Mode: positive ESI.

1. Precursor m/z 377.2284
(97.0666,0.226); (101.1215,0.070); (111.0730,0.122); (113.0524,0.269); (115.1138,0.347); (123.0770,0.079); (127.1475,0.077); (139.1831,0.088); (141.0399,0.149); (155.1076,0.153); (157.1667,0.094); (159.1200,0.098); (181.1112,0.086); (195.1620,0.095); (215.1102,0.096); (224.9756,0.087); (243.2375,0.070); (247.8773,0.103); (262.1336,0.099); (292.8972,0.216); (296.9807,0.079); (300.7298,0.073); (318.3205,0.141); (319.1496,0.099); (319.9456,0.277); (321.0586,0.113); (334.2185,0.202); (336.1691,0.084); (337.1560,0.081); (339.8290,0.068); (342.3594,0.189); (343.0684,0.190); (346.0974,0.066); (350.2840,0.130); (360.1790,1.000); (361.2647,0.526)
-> Low-mass fragments fit 127.1475 C9H19+. Retention time: 8.7 min.

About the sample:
Acquired on: LTQ Velos ETD
Run type: blank
Method: lipidomics LC-MS/MS positive mode
Title: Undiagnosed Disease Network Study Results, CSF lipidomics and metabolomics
